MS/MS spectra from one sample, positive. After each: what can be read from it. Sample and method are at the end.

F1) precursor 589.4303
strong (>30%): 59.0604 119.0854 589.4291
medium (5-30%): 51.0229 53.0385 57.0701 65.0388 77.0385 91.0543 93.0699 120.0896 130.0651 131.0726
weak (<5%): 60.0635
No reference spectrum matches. Candidate ion formulas, none certain: C28H57N6O7+ (89% of fragment height). Fragments with one fitting formula: 130.0651 C9H8N+, 119.0854 C9H11+, 93.0699 C7H9+, 91.0543 C7H7+, 77.0385 C6H5+, 65.0388 C5H5+, 59.0604 C2H7N2+, 57.0701 C4H9+, 53.0385 C4H5+, 51.0229 C4H3+. Possible markers: 130.0651 (indole methylene), 91.0543 (benzyl or tropylium).

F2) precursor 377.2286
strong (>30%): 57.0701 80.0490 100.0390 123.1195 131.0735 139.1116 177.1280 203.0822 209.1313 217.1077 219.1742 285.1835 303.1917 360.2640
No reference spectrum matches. No confident formula. Fragments with one fitting formula: 139.1116 C9H15O+, 100.0390 C4H6NO2+, 80.0490 C5H6N+, 57.0701 C4H9+.

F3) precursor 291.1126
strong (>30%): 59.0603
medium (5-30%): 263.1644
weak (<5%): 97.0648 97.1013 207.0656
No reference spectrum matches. Candidate ion formulas, none certain: C18H15N2O2+ (71% of fragment height). Fragments with one fitting formula: 59.0603 C2H7N2+.

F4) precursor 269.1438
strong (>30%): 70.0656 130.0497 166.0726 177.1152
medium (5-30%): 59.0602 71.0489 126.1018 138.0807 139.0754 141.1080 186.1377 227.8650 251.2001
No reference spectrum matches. No confident formula. Fragments with one fitting formula: 70.0656 C4H8N+, 59.0602 C2H7N2+. Possible markers: 70.0656 (proline immonium).

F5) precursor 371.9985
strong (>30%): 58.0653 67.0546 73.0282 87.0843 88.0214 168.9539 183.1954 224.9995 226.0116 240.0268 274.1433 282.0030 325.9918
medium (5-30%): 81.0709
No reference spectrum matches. No confident formula. Neutral losses: CH2O2 to 325.9918. Fragments with one fitting formula: 73.0282 C3H5O2+, 67.0546 C5H7+, 58.0653 C3H8N+.

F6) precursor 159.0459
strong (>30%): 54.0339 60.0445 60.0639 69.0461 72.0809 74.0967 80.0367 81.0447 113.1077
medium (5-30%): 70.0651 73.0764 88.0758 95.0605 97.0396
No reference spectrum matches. No confident formula. Fragments with one fitting formula: 97.0396 C4H5N2O+, 95.0605 C5H7N2+, 81.0447 C4H5N2+.

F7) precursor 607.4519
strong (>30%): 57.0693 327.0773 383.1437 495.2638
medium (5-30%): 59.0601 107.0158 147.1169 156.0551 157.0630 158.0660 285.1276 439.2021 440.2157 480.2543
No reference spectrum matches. No confident formula. Fragments with one fitting formula: 156.0551 C9H6N3+, 147.1169 C11H15+, 59.0601 C2H7N2+, 57.0693 C4H9+.

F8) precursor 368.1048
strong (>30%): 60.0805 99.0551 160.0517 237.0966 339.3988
Tentative composition C17H19N3NaO3S+.
Fragment ions: 60.0805 C3H10N+; 99.0551 C4H7N2O+; 160.0517 C3H11N3NaOS+
